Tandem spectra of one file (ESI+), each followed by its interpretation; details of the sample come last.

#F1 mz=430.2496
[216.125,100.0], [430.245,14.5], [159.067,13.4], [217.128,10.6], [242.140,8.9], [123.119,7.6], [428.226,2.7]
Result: Likely COC(=O)CCC(=O)OCCN1C(C)(C)CC(OC(=O)CCC(=O)OC)CC1(C)C (C21H35NO8, [M+H]+). RT = 128 s.
Fragment ions: 123.119 = C9H15+; 159.067 = C7H11O4+; 216.125 = C10H18NO4+; 242.140 = C12H20NO4+; 430.245 = precursor
Chance of each structure for C21H35NO8 [M+H]+: COC(=O)CCC(=O)OCCN1C(C)(C)CC(OC(=O)CCC(=O)OC)CC1(C)C (0.76); something else (0.24)

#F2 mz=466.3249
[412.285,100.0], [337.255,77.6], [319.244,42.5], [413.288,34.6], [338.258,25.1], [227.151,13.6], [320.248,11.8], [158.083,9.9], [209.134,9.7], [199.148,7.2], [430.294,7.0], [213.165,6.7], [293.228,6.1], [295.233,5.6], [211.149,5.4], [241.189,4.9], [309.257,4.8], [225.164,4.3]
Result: [M+H]+ of C26H43NO6; best candidate, uncertain: glycocholic acid, CC(CCC(=O)NCC(=O)O)C1CCC2C3C(O)CC4CC(O)CCC4(C)C3CC(O)C12C. Class: Steroids and steroid derivatives. RT = 155 s.
Fragment ions: 158.083 = C7H12NO3+; 199.148 = C15H19+; 209.134 = C16H17+; 211.149 = C16H19+; 213.165 = C16H21+; 225.164 = C17H21+; 309.257 = C23H33+; 319.244 = C24H31+; 337.255 = C24H33O+; 412.285 = C26H38NO3+ (loss of 3 H2O); 430.294 = C26H40NO4+ (loss of 2 H2O)
Chance of each structure for C26H43NO6 [M+H]+: glycocholic acid, CC(CCC(=O)NCC(=O)O)C1CCC2C3C(O)CC4CC(O)CCC4(C)C3CC(O)C12C (0.57); CC(CCC(=O)NCC(=O)O)C1CCC2C3(O)CCC4CC(O)CCC4(C)C3CC(O)C12C (0.06); something else (0.37)

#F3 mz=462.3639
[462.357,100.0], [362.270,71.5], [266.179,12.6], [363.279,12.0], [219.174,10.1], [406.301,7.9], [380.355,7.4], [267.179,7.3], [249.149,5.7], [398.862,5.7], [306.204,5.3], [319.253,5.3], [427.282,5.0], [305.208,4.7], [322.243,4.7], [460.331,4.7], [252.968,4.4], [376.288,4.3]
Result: Likely formula C28H47NO4 ([M+H]+, ion C28H48NO4+). This scan alone may not settle the call. RT = 167 s.
Fragment ions: 219.174 = C15H23O+; 249.149 = C15H21O3+; 266.179 = C15H24NO3+; 322.243 = C19H32NO3+; 362.270 = C22H36NO3+; 376.288 = C23H38NO3+ (loss of C5H10O); 380.355 = C24H46NO2+ (loss of C4H2O2); 406.301 = C24H40NO4+ (loss of C4H8); 462.357 = precursor
Chance of each structure for C28H47NO4 [M+H]+: CC(C)(C)c1cc(CCC(=O)OCCN2C(C)(C)CC(O)CC2(C)C)cc(C(C)(C)C)c1O (in silico) (0.13); CC(C)(C)c1cc(CCC(=O)OC2CC(C)(C)N(CCO)C(C)(C)C2)cc(C(C)(C)C)c1O (0.05); CCCCc1cc(CCC(=O)OCCN2C(C)(C)CC(O)CC2(C)C)cc(CCCC)c1O (0.04); something else (0.78)

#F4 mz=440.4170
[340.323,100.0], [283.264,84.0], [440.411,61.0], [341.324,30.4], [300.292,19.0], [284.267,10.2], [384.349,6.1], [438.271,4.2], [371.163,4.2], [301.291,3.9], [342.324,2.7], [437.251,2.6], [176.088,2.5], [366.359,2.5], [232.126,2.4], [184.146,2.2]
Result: Likely formula C27H53NO3 ([M+H]+, ion C27H54NO3+). RT = 206 s.
Fragment ions: 283.264 = C18H35O2+; 300.292 = C18H38NO2+; 340.323 = C21H42NO2+; 384.349 = C23H46NO3+ (loss of C4H8); 440.411 = precursor
Chance of each structure for C27H53NO3 [M+H]+: CCCCCCCCCCCCCCCC(=O)OCCN1C(C)(C)CC(O)CC1(C)C (in silico) (0.22); something else (0.78)

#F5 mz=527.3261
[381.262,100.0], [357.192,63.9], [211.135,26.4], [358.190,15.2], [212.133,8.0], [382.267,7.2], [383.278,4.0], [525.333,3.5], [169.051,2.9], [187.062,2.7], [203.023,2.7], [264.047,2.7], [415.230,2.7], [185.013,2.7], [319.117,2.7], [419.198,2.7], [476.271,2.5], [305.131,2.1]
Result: Likely Rha-C10-C10, CCCCCCCC(CC(=O)O)OC(=O)CC(CCCCCCC)OC1OC(C)C(O)C(O)C1O or a close isomer (C26H48O9, [M+Na]+). Class: Fatty Acyls. RT = 211 s.
Fragment ions: 211.135 = C12H19O3+; 381.262 = C20H38NaO5+
Chance of each structure for C26H48O9 [M+Na]+: Rha-C10-C10, CCCCCCCC(CC(=O)O)OC(=O)CC(CCCCCCC)OC1OC(C)C(O)C(O)C1O (0.80); something else (0.20)

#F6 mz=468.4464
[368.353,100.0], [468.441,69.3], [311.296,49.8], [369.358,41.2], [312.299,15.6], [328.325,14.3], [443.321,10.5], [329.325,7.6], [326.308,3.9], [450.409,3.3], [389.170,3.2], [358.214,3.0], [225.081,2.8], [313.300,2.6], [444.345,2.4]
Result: Tentatively CCCCCCCCCCCCCCCCCC(=O)OCCN1C(C)(C)CC(O)CC1(C)C or a related isomer (C29H57NO3, [M+H]+). Class: Fatty Acyls. RT = 222 s.
Fragment ions: 311.296 = C20H39O2+; 328.325 = C20H42NO2+; 368.353 = C23H46NO2+; 468.441 = precursor
Chance of each structure for C29H57NO3 [M+H]+: CCCCCCCCCCCCCCCCCC(=O)OCCN1C(C)(C)CC(O)CC1(C)C (0.61); something else (0.39)

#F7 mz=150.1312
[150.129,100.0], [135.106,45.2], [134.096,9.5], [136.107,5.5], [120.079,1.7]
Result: Ion formula probably C10H16N+. RT = 250 s.
Fragment ions: 134.096 = C9H12N+ (loss of CH4); 150.129 = precursor

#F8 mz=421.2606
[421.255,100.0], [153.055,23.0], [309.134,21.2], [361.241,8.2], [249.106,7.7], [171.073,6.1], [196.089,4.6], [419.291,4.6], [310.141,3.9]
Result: Ion formula probably C22H38NaO6+. This scan alone may not settle the call. RT = 250 s.
Fragment ions: 309.134 = C14H22NaO6+; 421.255 = precursor

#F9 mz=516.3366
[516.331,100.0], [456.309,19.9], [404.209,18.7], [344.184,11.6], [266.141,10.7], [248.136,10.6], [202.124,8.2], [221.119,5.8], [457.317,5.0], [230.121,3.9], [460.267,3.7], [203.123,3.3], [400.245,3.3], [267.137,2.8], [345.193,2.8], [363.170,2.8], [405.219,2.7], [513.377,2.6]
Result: Likely formula C28H47NO6 ([M+Na]+, ion C28H47NNaO6+). This scan alone may not settle the call. RT = 266 s.
Fragment ions: 202.124 = C13H16NO+; 221.119 = C13H17O3+; 230.121 = C14H16NO2+; 344.184 = C18H27NNaO4+; 400.245 = C22H35NNaO4+; 404.209 = C20H31NNaO6+; 456.309 = C26H43NNaO4+ (loss of C2H4O2); 460.267 = C24H39NNaO6+ (loss of C4H8); 516.331 = precursor

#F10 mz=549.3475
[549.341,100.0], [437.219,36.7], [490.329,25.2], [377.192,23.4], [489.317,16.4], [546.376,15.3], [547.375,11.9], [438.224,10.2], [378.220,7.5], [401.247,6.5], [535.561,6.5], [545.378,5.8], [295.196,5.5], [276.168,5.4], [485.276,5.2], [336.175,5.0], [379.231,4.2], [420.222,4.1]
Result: Ion formula probably C29H50NaO8+. RT = 268 s.
Fragment ions: 377.192 = C19H30NaO6+; 379.231 = C18H35O8+; 437.219 = C21H34NaO8+; 489.317 = C27H46NaO6+ (loss of C2H4O2); 549.341 = precursor

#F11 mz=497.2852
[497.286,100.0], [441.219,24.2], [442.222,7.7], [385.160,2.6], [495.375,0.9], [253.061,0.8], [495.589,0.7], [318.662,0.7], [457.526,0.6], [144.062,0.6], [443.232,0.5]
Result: Likely formula C28H43O4P ([M+Na]+, ion C28H43NaO4P+). This ion alone may not settle the call. RT = 272 s.
Fragment ions: 385.160 = C20H27NaO4P+; 441.219 = C24H35NaO4P+ (loss of C4H8); 497.286 = precursor

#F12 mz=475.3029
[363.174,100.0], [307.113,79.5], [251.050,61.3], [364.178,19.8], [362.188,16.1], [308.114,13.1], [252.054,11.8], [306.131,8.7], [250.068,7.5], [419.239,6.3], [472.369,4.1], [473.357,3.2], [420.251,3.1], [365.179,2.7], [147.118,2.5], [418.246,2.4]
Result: Ion formula probably C28H44O4P+. This scan alone may not settle the call. RT = 273 s.
Fragment ions: 307.113 = C16H20O4P+; 363.174 = C20H28O4P+; 419.239 = C24H36O4P+ (loss of C4H8)
Chance of each structure for C28H43O4P [M+H]+: bis(2,4-ditert-butylphenyl) hydrogen phosphate, CC(C)(C)c1ccc(OP(=O)(O)Oc2ccc(C(C)(C)C)cc2C(C)(C)C)c(C(C)(C)C)c1 (0.36); something else (0.64)

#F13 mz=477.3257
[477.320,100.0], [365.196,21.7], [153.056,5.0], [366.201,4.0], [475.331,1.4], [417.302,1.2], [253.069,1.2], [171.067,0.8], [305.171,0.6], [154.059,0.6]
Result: Likely formula C26H46O6 ([M+Na]+, ion C26H46NaO6+). This scan alone may not settle the call. RT = 305 s.
Fragment ions: 153.056 = C8H9O3+; 365.196 = C18H30NaO6+; 477.320 = precursor

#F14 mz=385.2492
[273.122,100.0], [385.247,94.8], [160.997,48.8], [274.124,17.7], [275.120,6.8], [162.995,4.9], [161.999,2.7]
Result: Likely formula C19H36N4S2 ([M+H]+, ion C19H37N4S2+). RT = 324 s.
Fragment ions: 273.122 = C11H21N4S2+; 385.247 = precursor
Chance of each structure for C19H36N4S2 [M+H]+: 6-(dioctylamino)-1H-1,3,5-triazine-2,4-dithione, CCCCCCCCN(CCCCCCCC)c1nc(=S)[nH]c(=S)[nH]1 (0.10); 6-[bis(2-ethylhexyl)amino]-1H-1,3,5-triazine-2,4-dithione, CCCCC(CC)CN(CC(CC)CCCC)c1nc(=S)[nH]c(=S)[nH]1 (0.06); something else (0.84)

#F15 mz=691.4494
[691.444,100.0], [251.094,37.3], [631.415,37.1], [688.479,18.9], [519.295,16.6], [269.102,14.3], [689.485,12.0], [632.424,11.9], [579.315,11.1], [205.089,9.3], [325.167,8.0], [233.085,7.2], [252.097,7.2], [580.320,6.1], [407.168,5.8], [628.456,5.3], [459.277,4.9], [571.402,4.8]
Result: Ion formula probably C37H64NaO10+. RT = 327 s.
Fragment ions: 205.089 = C12H13O3+; 233.085 = C13H13O4+; 251.094 = C13H15O5+; 407.168 = C19H28NaO8+; 459.277 = C25H40NaO6+; 519.295 = C27H44NaO8+; 579.315 = C29H48NaO10+; 631.415 = C35H60NaO8+ (loss of C2H4O2); 691.444 = precursor

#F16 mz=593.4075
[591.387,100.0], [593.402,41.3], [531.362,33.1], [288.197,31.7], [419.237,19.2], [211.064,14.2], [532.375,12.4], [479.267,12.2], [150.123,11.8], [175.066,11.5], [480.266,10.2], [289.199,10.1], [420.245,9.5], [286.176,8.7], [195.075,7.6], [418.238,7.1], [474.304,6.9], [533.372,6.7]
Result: Ion formula probably C32H58NaO8+. This scan alone may not settle the call. RT = 329 s

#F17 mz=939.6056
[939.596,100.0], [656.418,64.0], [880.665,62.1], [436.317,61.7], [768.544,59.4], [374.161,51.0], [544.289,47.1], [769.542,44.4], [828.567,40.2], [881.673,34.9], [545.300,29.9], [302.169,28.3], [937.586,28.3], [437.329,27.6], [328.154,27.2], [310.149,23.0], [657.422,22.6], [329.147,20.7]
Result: Ion formula probably C56H84NaO10+. This scan alone may not settle the call. RT = 332 s.
Fragment ions: 329.147 = C12H25O10+; 545.300 = C36H42NaO3+; 939.596 = precursor
Chance of each structure for C56H84O10 [M+Na]+: CC(C)(C)c1cc(CCC(=O)OCC(CO)(COC(=O)CCc2cc(C(C)(C)C)c(O)c(C(C)(C)C)c2)COC(=O)CCc2cc(C(C)(C)C)c(O)c(C(C)(C)C)c2)cc(C(C)(C)C)c1O (0.35); something else (0.65)

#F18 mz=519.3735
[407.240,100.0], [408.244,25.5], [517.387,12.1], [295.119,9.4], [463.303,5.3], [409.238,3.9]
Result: Likely formula C29H52O6 ([M+Na]+, ion C29H52NaO6+). RT = 338 s.
Fragment ions: 295.119 = C13H20NaO6+; 407.240 = C21H36NaO6+; 463.303 = C25H44NaO6+ (loss of C4H8)

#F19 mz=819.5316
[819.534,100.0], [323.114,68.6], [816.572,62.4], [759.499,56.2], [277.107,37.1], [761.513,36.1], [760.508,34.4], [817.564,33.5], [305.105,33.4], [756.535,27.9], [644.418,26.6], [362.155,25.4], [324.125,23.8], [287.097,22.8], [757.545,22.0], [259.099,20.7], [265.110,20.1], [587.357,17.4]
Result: Ion formula probably C44H76NaO12+. This scan alone may not settle the call. RT = 350 s.
Fragment ions: 259.099 = C15H15O4+; 265.110 = C14H17O5+; 287.097 = C9H19O10+; 305.105 = C16H17O6+; 587.357 = C32H52NaO8+; 759.499 = C42H72NaO10+ (loss of C2H4O2); 761.513 = C42H74NaO10+ (loss of C2H2O2); 819.534 = precursor

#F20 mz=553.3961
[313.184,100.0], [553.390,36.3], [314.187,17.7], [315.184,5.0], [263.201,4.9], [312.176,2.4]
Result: Ion formula probably C30H58NaO5S+. This scan alone may not settle the call. RT = 355 s.
Chance of each structure for C30H58O5S [M+Na]+: Didodecyl 3,3'-sulphinylbispropionate, CCCCCCCCCCCCOC(=O)CC[S+]([O-])CCC(=O)OCCCCCCCCCCCC (0.20); something else (0.80)

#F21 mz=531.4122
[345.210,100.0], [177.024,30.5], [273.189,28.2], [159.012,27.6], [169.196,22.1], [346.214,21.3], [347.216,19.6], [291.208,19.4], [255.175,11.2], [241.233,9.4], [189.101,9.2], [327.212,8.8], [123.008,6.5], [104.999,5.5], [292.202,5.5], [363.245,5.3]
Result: Tentatively CCCCCCCCCCCCOC(=O)CCSCCC(=O)OCCCCCCC(O)CCCCC or a related isomer (C30H58O5S, [M+H]+). RT = 356 s.
Fragment ions: 159.012 = C6H7O3S+; 169.196 = C12H25+; 177.024 = C6H9O4S+; 255.175 = C18H23O+; 345.210 = C18H33O4S+
Chance of each structure for C30H58O5S [M+H]+: Didodecyl 3,3'-sulphinylbispropionate, CCCCCCCCCCCCOC(=O)CC[S+]([O-])CCC(=O)OCCCCCCCCCCCC (0.30); CCCCCCCCCCCCOC(=O)CCSCCC(=O)OCCCCCCC(O)CCCCC (0.05); something else (0.65)

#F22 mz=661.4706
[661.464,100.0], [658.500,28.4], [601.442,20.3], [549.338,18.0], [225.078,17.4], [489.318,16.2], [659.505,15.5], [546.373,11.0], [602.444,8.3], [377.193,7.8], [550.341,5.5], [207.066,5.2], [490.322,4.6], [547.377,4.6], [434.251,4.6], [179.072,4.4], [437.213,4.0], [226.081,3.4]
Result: Ion formula probably C37H66NaO8+. This scan alone may not settle the call. RT = 377 s.
Fragment ions: 179.072 = C10H11O3+; 225.078 = C11H13O5+; 377.193 = C19H30NaO6+; 437.213 = C21H34NaO8+; 489.318 = C27H46NaO6+; 549.338 = C29H50NaO8+; 601.442 = C35H62NaO6+ (loss of C2H4O2); 661.464 = precursor

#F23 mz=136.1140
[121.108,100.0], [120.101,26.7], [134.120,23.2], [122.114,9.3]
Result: Ion formula probably C9H14N+. This scan alone may not settle the call. RT = 386 s

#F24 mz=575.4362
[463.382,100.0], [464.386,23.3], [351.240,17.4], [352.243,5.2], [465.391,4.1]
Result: Ion formula probably C33H60NaO6+. This scan alone may not settle the call. RT = 388 s.
Chance of each structure for C33H60O6 [M+Na]+: tris(2-ethylhexyl) cyclohexane-1,2,4-tricarboxylate, CCCCC(CC)COC(=O)C1CCC(C(=O)OCC(CC)CCCC)C(C(=O)OCC(CC)CCCC)C1 (0.19); tris(2-ethylhexyl) cyclohexane-1,3,5-tricarboxylate, CCCCC(CC)COC(=O)C1CC(C(=O)OCC(CC)CCCC)CC(C(=O)OCC(CC)CCCC)C1 (0.06); something else (0.75)

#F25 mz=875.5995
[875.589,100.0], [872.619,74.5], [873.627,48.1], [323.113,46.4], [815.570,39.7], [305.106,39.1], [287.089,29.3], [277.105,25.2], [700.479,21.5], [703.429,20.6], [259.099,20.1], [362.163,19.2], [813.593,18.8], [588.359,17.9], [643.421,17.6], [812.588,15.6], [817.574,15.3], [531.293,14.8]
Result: Ion formula probably C48H84NaO12+. RT = 406 s.
Fragment ions: 259.099 = C15H15O4+; 305.106 = C16H17O6+; 531.293 = C28H44NaO8+; 643.421 = C36H60NaO8+; 813.593 = C47H82NaO9+ (loss of CH2O3); 875.589 = precursor

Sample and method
Listed for the study as a whole: unidentified soil organisms, unidentified plant colonizing microorganisms
Mass spectrometer: micrOTOF-Q II
Preparation in this study: Swabs soaked in ethyl acetate used to sample plant surfaces and soil; extracts analysed by LC-MS on a micrOTOF-Q II.
Material: leaf swab
Extract: ethyl acetate
Study: Tomato Plant 3D Swabs with controls
Tags: plants, microbiome, soil
Accession: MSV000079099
